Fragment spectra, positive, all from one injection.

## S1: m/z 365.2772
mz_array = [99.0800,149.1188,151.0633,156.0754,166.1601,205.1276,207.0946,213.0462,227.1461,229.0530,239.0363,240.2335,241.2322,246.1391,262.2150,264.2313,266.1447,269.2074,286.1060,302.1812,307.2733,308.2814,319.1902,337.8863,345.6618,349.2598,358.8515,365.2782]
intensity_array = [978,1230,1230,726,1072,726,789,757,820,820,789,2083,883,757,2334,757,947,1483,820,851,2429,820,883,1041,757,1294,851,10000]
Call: Fragment formulas: 269.2074 C14H30NaO3+, 240.2335 C15H30NO+, 149.1188 C7H17O3+. Lauramidopropyl betaine, CCCCCCCCCCCC(=O)NCCC[N+](C)(C)CC(=O)[O-] or a close isomer (C19H38N2O3, [M+Na]+). Eluted at 280 s.

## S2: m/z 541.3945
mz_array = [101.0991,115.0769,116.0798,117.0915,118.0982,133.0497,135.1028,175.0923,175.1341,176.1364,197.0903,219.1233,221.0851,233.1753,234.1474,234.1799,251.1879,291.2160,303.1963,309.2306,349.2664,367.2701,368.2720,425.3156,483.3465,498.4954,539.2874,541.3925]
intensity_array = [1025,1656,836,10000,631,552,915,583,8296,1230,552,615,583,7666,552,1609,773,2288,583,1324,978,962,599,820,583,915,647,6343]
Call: Main product ions: 309.2306 C15H33O6+, 291.2160 C15H31O5+, 233.1753 C12H25O4+, 175.1341 C9H19O3+, 117.0915 C6H13O2+, 115.0769 C6H11O2+. Likely PPG (9), CC(O)COC(C)COC(C)COC(C)COC(C)COC(C)COC(C)COC(C)COC(C)CO (C27H56O10, [M+H]+). Likely class: Organooxygen compounds. (p = 0.79). Eluted at 283 s.
Chance of each structure for C27H56O10 [M+H]+: PPG (9), CC(O)COC(C)COC(C)COC(C)COC(C)COC(C)COC(C)COC(C)COC(C)CO: 0.79; not listed: 0.21

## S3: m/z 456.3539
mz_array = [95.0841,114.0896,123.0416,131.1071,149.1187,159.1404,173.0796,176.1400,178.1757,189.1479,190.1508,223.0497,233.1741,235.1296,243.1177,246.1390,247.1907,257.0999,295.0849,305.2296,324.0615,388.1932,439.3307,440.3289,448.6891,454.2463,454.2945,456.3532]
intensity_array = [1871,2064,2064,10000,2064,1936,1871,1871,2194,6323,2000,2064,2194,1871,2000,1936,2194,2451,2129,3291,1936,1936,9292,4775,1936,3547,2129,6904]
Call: Neutral losses: NH3 to 439.3307. Eluted at 283 s.

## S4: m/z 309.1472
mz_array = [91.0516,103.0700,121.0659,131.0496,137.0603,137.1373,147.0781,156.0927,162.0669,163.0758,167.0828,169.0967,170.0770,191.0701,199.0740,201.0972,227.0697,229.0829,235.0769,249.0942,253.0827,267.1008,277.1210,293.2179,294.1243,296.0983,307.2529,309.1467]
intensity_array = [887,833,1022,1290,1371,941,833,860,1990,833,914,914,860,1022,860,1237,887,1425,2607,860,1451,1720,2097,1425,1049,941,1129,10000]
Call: Neutral losses: CH4O to 277.1210, C3H6 to 267.1008, C4H8 to 253.0827. Ion formula probably C20H21O3+. This scan alone may not settle the call. Eluted at 287 s.

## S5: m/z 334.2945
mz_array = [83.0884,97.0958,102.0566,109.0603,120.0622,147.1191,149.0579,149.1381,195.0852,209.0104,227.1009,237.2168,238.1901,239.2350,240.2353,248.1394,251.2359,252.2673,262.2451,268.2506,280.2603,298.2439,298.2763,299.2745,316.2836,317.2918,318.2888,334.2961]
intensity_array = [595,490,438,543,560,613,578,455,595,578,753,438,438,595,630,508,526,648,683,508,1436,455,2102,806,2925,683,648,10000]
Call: Neutral losses: H2O to 316.2836, 2 H2O to 298.2763. Ion formula probably C18H40NO4+. Eluted at 287 s.

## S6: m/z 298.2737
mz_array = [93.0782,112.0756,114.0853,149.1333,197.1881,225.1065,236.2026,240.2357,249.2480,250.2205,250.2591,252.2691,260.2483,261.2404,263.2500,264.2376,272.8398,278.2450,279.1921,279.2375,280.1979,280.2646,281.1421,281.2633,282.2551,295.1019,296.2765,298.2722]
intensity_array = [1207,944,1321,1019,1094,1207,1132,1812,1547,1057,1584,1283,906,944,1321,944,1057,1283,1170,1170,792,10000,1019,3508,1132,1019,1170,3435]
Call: Neutral losses: H2O to 280.2646, CH2O2 to 252.2691. Fragment formulas: 280.2646 C18H34NO+, 252.2691 C17H34N+, 236.2026 C15H26NO+, 197.1881 C13H25O+, 149.1333 C11H17+, 112.0756 C6H10NO+. Ion formula C18H36NO2+; adduct and structure open. Eluted at 287 s.

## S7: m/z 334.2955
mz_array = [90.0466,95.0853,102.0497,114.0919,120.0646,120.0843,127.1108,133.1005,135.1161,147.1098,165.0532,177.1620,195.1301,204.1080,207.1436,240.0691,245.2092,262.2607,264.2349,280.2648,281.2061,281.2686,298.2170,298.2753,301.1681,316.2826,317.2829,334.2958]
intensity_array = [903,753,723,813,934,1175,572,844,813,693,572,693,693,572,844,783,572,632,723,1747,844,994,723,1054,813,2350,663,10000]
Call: Neutral losses: 2 H2O to 298.2753, 3 H2O to 280.2648. Ion formula probably C18H40NO4+. This ion alone may not settle the call. (p = 0.63). Eluted at 288 s.

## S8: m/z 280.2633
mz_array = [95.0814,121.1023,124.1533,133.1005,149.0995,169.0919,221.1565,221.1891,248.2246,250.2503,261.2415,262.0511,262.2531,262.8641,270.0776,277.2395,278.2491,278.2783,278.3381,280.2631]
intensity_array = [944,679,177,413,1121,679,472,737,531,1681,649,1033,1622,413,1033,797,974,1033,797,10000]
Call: Neutral losses: H2O to 262.2531, C3H9N to 221.1891. Ion formula probably C18H34NO+. This scan alone may not settle the call. Eluted at 289 s.

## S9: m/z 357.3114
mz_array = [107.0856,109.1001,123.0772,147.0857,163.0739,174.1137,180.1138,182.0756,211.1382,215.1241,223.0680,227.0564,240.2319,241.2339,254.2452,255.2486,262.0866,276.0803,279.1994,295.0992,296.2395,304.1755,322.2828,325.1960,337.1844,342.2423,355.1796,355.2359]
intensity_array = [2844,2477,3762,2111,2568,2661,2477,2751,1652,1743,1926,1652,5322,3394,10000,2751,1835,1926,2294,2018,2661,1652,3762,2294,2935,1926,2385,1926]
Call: Ion formula probably C20H41N2O3+. This scan alone may not settle the call. Eluted at 291 s.

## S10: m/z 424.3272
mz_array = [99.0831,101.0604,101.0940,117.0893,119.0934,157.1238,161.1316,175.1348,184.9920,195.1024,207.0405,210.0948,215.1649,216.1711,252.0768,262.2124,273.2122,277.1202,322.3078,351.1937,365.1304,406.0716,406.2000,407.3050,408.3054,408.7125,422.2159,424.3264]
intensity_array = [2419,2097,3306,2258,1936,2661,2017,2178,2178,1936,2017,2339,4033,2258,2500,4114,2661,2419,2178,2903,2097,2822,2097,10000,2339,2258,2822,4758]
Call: Ion formula C21H46NO7+; adduct and structure open. This scan alone may not settle the call. Eluted at 293 s.

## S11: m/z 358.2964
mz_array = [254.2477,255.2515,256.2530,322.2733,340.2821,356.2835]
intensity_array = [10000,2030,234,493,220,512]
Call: Fragments: 322.2733 C20H36NO2+, 254.2477 C16H32NO+. Ion formula probably C20H40NO4+. (p = 0.73). Eluted at 295 s.

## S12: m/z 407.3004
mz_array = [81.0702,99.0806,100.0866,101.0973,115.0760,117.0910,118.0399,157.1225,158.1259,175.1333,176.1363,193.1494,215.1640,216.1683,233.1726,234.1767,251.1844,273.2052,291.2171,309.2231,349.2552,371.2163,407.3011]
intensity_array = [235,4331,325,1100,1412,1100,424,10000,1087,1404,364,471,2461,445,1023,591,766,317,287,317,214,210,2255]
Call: Ion C21H43O7+, likely [M+H]+ of C21H42O7; structure open. (p = 0.90). Eluted at 297 s.
Chance of each structure for C21H42O7 [M+H]+: C=CCOCC(C)OCC(C)OCC(C)OCC(C)OCC(C)OCC(C)O: 0.45; not listed: 0.55

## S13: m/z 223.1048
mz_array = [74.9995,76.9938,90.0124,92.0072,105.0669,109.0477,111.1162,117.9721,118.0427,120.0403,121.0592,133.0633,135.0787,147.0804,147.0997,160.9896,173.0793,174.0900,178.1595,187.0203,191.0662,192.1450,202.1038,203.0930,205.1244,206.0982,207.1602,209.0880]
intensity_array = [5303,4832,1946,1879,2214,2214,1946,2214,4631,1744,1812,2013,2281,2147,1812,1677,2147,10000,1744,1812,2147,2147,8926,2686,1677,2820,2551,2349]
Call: Unassigned. Eluted at 297 s.

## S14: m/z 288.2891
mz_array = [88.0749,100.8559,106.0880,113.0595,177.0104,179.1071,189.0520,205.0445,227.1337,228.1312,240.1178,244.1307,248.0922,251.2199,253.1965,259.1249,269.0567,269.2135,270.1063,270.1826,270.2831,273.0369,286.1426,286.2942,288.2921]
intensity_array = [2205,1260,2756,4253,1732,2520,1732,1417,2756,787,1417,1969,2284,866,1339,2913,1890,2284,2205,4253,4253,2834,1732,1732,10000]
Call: Fragments: 106.0880 C4H12NO2+, 88.0749 C4H10NO+. Ion formula C17H38NO2+; adduct and structure open. Some main peaks are unassigned, so the spectrum may be mixed. Eluted at 298 s.

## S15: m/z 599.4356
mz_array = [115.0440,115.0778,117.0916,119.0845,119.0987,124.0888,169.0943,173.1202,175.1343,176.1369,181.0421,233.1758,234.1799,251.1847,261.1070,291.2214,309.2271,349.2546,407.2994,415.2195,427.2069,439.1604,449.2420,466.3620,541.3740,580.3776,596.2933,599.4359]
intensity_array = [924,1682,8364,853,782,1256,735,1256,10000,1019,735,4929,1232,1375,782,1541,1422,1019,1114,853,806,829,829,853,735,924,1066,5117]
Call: Fragments: 407.2994 C21H43O7+, 309.2271 C15H33O6+, 251.1847 C12H27O5+, 233.1758 C12H25O4+, 175.1343 C9H19O3+, 117.0916 C6H13O2+. [M+H]+ of C30H62O11; probably PPG (10), CC(O)COC(C)COC(C)COC(C)COC(C)COC(C)COC(C)COC(C)COC(C)COC(C)CO or a near isomer. Likely class: Organooxygen compounds. (p = 0.75). Eluted at 299 s.
Chance of each structure for C30H62O11 [M+H]+: PPG (10), CC(O)COC(C)COC(C)COC(C)COC(C)COC(C)COC(C)COC(C)COC(C)COC(C)CO: 0.43; CC(O)COC(C)COC(C)COC(C)COC(C)COCC(C)OCC(C)OCC(C)OCC(C)OCC(C)O: 0.20; not listed: 0.37

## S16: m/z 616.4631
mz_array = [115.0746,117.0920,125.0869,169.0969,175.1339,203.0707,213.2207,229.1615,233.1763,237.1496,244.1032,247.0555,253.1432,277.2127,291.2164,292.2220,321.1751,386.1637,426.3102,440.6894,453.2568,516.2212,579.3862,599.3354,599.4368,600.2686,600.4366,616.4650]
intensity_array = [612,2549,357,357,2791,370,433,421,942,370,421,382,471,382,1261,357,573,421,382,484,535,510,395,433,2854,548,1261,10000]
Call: Neutral losses: NH3 to 599.4368. Fragments: 600.4366 C29H62NO11+, 599.4368 C30H63O11+, 291.2164 C15H31O5+, 233.1763 C12H25O4+, 175.1339 C9H19O3+, 117.0920 C6H13O2+. Ion formula probably C30H66NO11+. (p = 0.58). Eluted at 300 s.

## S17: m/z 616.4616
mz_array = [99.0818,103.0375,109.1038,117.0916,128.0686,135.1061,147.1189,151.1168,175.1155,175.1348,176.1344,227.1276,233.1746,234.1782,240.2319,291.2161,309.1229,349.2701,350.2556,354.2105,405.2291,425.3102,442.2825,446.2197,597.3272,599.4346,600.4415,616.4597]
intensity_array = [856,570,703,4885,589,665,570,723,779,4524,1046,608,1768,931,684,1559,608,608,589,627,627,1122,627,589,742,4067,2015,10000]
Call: Neutral losses: NH3 to 599.4346. Fragment formulas: 599.4346 C30H63O11+, 425.3102 C21H45O8+, 291.2161 C15H31O5+, 233.1746 C12H25O4+, 175.1348 C9H19O3+, 117.0916 C6H13O2+. [M+NH4]+ of C30H62O11; probably PPG (10), CC(O)COC(C)COC(C)COC(C)COC(C)COC(C)COC(C)COC(C)COC(C)COC(C)CO or a near isomer. (p = 0.75). Eluted at 301 s.
Chance of each structure for C30H62O11 [M+NH4]+: PPG (10), CC(O)COC(C)COC(C)COC(C)COC(C)COC(C)COC(C)COC(C)COC(C)COC(C)CO: 0.43; CC(O)COC(C)COC(C)COC(C)COC(C)COCC(C)OCC(C)OCC(C)OCC(C)OCC(C)O: 0.04; not listed: 0.53

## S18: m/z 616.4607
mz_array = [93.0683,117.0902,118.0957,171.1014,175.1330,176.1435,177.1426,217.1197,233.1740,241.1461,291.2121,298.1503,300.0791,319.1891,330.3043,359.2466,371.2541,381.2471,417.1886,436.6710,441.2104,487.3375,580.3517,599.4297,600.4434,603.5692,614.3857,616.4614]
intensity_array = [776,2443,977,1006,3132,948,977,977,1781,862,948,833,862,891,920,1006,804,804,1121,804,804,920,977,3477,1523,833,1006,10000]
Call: Ion formula probably C30H66NO11+. This scan alone may not settle the call. (p = 0.73). Eluted at 303 s.

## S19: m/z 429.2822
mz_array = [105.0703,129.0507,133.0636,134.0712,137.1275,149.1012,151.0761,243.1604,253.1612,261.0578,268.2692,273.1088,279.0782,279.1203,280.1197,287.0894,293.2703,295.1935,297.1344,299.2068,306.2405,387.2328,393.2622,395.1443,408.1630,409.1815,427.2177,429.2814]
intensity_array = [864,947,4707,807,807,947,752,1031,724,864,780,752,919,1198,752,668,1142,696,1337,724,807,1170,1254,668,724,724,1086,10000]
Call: Neutral losses: 2 H2O to 393.2622, C3H6 to 387.2328. Eluted at 306 s.

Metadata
Source: Homo sapiens
Mass spectrometer: maXis
Sample metadata: material: skin swab, armpit; time: Week 10; method: reverse phase C18, positive ESI, Maxis Impact II; clinical group: healthy
Title: Lululemon clothes study
